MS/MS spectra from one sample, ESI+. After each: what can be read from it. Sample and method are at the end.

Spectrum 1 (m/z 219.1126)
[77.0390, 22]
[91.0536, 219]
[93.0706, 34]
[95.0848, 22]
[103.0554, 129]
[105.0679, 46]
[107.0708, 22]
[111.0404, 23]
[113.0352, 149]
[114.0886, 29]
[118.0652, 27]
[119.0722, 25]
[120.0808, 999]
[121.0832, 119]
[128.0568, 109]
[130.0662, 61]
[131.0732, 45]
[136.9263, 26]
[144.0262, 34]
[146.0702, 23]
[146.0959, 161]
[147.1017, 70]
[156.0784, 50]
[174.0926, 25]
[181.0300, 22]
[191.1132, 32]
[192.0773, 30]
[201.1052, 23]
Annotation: Ion C12H15N2O2+, likely [M+H]+ of C12H14N2O2; structure open. Likely class: Carboxylic acids and derivatives. This scan alone may not settle the call. (p = 0.92). Elutes at 152 s.
Fragment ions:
91.0536 = C7H7+
113.0352 = C4H5N2O2+
120.0808 = C8H10N+ loss of C4H5NO2
146.0959 = C10H12N+ loss of C2H3NO2
Chance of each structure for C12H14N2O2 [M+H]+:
Cyclo(L-Phe-Ala), CC1NC(=O)C(Cc2ccccc2)NC1=O (0.47)
something else (0.53)

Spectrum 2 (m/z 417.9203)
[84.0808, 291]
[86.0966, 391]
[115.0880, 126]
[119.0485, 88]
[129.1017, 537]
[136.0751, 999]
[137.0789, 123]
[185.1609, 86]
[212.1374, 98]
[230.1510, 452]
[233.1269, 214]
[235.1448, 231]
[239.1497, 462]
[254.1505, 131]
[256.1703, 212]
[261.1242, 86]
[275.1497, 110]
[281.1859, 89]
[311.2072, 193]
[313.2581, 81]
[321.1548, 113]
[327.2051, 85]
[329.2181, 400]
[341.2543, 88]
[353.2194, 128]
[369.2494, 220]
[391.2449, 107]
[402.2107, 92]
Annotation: Fragments with one fitting formula: 86.0966 C5H12N+, 84.0808 C5H10N+. No formula scored well. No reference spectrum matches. Elutes at 152 s.

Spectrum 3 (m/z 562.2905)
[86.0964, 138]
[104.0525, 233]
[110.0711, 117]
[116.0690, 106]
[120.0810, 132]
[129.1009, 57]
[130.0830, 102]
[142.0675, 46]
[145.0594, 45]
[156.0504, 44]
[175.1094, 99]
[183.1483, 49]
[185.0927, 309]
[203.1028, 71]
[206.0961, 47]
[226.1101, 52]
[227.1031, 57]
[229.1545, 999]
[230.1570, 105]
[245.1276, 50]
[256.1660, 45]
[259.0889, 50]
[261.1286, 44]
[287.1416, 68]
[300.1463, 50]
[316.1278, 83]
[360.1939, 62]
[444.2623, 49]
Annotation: Ion C24H44N5O8S+, likely [M+H]+ of C24H43N5O8S; structure open. This scan alone may not settle the call. (p = 0.92). Elutes at 153 s.
Fragment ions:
86.0964 = C5H12N+
104.0525 = C4H10NS+
110.0711 = C5H8N3+
120.0810 = C8H10N+
142.0675 = C7H12NS+
183.1483 = C10H19N2O+
185.0927 = C8H13N2O3+
203.1028 = C8H15N2O4+
226.1101 = C8H20NO4S+
227.1031 = C10H15N2O4+
229.1545 = C11H21N2O3+
245.1276 = C14H17N2O2+
256.1660 = C12H22N3O3+
316.1278 = C8H22N5O6S+
360.1939 = C16H30N3O4S+

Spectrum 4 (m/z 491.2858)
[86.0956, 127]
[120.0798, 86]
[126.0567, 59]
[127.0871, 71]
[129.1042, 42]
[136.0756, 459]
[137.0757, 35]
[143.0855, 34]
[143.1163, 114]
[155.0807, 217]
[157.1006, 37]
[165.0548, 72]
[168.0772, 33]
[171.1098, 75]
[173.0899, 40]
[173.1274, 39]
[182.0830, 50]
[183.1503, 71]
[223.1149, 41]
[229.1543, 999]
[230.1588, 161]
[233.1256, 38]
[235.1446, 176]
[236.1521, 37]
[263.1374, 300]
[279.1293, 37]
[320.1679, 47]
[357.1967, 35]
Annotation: Ion formula probably C25H39N4O6+. (p = 0.59). Elutes at 155 s.
Fragment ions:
86.0956 = C5H12N+
120.0798 = C8H10N+
127.0871 = C6H11N2O+
136.0756 = C8H10NO+
155.0807 = C7H11N2O2+
165.0548 = C9H9O3+
229.1543 = C11H21N2O3+
235.1446 = C13H19N2O2+
263.1374 = C14H19N2O3+
Chance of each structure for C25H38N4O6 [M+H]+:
tyrosyl-l-valyl-l-prolyl-l-leucine, CC(C)CC(NC(=O)C1CCCN1C(=O)C(NC(=O)C(N)Cc1ccc(O)cc1)C(C)C)C(=O)O (0.23)
CCC(C)C(NC(=O)C1CCCN1C(=O)C(Cc1ccc(O)cc1)NC(=O)C(N)C(C)C)C(=O)O (in silico) (0.03)
something else (0.74)

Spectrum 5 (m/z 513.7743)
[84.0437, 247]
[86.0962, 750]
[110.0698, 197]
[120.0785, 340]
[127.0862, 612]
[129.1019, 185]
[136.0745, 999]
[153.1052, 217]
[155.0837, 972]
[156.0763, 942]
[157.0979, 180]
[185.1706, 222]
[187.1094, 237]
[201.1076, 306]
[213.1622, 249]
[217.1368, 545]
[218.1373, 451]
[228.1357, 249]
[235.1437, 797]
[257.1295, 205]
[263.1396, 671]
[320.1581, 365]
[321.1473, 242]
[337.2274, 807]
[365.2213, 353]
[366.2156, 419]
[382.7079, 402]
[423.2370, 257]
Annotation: Fragments with one fitting formula: 156.0763 C6H10N3O2+, 86.0962 C5H12N+, 84.0437 C4H6NO+. No formula scored well. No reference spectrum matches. Elutes at 157 s.

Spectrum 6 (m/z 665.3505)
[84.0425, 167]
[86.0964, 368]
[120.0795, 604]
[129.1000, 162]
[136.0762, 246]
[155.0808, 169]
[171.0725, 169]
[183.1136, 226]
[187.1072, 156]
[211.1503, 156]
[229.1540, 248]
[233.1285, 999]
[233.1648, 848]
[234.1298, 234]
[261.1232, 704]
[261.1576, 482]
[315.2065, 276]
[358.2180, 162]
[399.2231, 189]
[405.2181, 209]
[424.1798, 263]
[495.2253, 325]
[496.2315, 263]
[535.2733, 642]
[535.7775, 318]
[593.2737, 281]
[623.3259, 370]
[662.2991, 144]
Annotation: Fragments with one fitting formula: 136.0762 C8H10NO+, 86.0964 C5H12N+. No formula scored well. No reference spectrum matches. Elutes at 157 s.

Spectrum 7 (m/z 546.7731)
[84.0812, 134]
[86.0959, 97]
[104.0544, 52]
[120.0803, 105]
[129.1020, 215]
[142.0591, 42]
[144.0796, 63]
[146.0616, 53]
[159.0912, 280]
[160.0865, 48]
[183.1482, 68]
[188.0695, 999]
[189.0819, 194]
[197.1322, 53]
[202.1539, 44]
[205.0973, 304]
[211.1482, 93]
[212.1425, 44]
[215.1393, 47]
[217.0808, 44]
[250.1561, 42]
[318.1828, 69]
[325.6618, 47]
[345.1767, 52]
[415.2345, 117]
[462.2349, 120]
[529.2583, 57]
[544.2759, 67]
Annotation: Fragments with one fitting formula: 159.0912 C10H11N2+, 120.0803 C8H10N+, 86.0959 C5H12N+, 84.0812 C5H10N+. No formula scored well. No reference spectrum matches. Elutes at 159 s.

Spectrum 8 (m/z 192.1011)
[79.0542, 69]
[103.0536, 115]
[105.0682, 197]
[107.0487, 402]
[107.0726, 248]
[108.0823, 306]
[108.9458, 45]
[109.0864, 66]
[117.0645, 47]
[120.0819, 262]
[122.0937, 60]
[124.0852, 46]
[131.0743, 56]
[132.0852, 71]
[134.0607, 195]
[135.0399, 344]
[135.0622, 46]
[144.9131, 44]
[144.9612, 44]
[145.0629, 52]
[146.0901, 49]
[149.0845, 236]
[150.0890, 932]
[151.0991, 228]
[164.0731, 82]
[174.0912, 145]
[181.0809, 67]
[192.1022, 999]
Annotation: The ion is C11H14NO2+. This scan alone may not settle the call. Elutes at 159 s.

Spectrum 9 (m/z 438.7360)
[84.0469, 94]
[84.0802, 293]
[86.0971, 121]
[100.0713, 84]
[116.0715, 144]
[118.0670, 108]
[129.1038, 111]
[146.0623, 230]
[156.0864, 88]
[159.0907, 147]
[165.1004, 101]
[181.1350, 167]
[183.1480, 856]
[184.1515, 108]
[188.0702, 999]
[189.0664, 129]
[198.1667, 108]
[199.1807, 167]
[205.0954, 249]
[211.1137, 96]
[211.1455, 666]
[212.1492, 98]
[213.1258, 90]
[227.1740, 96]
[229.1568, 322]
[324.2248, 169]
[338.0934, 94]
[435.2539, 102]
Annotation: Fragments with one fitting formula: 159.0907 C10H11N2+, 86.0971 C5H12N+, 84.0802 C5H10N+. No formula scored well. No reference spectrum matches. Elutes at 160 s.

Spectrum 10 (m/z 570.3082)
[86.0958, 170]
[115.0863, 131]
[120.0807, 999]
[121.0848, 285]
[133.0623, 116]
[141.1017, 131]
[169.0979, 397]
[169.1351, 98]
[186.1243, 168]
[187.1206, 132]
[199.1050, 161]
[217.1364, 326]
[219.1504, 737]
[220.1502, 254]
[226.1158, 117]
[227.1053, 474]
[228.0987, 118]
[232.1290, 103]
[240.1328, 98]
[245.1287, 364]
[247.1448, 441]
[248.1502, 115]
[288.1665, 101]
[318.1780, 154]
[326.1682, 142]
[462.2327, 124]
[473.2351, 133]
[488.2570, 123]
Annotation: Fragments with one fitting formula: 120.0807 C8H10N+, 115.0863 C5H11N2O+, 86.0958 C5H12N+. No formula scored well. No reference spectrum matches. Elutes at 164 s.

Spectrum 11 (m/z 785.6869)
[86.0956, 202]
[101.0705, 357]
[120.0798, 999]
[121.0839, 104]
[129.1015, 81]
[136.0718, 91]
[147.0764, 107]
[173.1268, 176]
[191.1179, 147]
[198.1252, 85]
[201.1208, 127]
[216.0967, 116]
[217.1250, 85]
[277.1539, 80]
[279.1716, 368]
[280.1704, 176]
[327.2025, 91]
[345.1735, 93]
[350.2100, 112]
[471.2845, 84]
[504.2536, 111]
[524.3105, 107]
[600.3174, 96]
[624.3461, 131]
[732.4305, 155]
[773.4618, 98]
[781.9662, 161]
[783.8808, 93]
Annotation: Fragments with one fitting formula: 147.0764 C5H11N2O3+, 120.0798 C8H10N+, 101.0705 C4H9N2O+, 86.0956 C5H12N+. No formula scored well. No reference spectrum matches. Elutes at 165 s.

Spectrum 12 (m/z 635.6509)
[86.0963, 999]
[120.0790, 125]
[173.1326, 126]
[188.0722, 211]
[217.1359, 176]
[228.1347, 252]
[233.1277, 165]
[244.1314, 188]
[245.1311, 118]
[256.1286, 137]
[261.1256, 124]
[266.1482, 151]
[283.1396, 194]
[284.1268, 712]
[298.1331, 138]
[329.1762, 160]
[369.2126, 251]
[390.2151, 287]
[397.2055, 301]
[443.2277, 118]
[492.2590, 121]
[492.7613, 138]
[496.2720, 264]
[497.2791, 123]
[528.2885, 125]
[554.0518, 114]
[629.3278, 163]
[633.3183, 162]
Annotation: Fragments with one fitting formula: 173.1326 C13H17+, 86.0963 C5H12N+. No formula scored well. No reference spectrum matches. Elutes at 168 s.

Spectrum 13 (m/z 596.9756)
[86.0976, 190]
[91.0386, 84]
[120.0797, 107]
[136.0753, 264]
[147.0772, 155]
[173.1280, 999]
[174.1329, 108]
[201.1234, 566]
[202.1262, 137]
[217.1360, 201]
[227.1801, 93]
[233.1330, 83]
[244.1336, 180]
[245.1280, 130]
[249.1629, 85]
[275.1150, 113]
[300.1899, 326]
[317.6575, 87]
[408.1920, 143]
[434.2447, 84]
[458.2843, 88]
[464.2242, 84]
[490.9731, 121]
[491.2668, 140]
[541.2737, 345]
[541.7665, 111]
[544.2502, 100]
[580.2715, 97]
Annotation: Fragments with one fitting formula: 120.0797 C8H10N+, 91.0386 C3H7O3+. No formula scored well. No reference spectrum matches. Elutes at 170 s.

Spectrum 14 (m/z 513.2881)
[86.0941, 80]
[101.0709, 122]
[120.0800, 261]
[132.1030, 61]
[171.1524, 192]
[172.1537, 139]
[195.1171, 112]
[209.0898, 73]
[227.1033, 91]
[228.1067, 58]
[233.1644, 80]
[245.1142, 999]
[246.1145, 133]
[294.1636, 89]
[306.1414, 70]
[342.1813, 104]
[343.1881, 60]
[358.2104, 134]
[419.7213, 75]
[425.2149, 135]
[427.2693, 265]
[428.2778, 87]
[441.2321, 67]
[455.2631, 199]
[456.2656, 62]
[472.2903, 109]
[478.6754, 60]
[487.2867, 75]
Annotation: Fragments with one fitting formula: 120.0800 C8H10N+, 101.0709 C4H9N2O+. No formula scored well. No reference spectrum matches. Elutes at 173 s.

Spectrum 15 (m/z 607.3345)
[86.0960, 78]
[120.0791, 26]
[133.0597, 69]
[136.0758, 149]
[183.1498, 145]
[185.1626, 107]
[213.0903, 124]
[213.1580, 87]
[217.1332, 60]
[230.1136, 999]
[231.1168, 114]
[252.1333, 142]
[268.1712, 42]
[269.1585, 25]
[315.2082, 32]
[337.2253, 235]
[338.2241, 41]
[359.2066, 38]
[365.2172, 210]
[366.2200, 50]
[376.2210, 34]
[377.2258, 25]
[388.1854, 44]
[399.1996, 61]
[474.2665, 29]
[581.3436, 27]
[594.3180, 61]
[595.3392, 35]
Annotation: Fragments with one fitting formula: 136.0758 C8H10NO+, 86.0960 C5H12N+. No formula scored well. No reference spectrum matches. Elutes at 185 s.

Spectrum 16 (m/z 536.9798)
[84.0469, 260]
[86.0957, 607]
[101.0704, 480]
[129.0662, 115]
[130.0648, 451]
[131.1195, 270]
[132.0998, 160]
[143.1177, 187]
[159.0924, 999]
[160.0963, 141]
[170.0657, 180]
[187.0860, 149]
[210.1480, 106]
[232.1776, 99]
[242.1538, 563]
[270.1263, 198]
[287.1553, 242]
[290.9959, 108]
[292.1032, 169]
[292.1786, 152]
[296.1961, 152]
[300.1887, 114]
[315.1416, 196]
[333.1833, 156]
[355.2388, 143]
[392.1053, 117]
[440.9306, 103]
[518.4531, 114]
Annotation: Fragments with one fitting formula: 130.0648 C9H8N+, 101.0704 C4H9N2O+, 86.0957 C5H12N+. No formula scored well. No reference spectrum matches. Elutes at 185 s.

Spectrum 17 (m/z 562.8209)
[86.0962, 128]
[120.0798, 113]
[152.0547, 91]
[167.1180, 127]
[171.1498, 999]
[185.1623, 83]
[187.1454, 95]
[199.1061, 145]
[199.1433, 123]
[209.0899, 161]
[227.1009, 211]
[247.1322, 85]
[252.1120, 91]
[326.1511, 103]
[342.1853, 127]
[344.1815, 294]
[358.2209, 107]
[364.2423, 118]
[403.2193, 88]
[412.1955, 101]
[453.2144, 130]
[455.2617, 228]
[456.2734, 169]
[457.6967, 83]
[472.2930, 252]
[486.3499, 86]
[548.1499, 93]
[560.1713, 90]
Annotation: Fragments with one fitting formula: 171.1498 C9H19N2O+, 167.1180 C9H15N2O+, 120.0798 C8H10N+, 86.0962 C5H12N+. No formula scored well. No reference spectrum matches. Elutes at 187 s.

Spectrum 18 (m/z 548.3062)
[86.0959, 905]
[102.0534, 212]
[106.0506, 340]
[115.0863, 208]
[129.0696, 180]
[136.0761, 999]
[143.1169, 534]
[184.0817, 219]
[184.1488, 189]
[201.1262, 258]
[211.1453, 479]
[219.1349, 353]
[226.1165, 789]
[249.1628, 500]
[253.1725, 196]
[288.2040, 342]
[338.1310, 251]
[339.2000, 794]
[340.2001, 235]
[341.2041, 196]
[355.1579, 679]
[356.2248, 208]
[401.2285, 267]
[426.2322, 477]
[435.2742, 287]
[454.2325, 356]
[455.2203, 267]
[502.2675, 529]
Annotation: Fragments with one fitting formula: 136.0761 C8H10NO+, 129.0696 C10H9+, 115.0863 C5H11N2O+, 106.0506 C3H8NO3+, 86.0959 C5H12N+. No formula scored well. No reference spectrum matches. Elutes at 188 s.

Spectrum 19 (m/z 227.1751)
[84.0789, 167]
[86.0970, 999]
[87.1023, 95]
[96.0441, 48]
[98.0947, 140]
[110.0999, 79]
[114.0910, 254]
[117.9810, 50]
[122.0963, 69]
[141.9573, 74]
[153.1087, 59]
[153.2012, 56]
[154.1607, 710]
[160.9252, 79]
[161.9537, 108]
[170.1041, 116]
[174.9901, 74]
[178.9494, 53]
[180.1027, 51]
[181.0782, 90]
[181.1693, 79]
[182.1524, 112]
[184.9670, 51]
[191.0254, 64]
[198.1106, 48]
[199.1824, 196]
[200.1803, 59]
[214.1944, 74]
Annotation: The ion is C12H23N2O2+. This scan alone may not settle the call. Elutes at 192 s.

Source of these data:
Organism or sample type: Cutibacterium acnes
Instrument: maXis
Time: 72 h anaerobic incubation
Extract: methanol
Method: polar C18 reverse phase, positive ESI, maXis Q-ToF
Medium: fecal culture medium with bile salts
Strain: Propionibacterium acnes HL050PA1
Material: bacterial culture
Title: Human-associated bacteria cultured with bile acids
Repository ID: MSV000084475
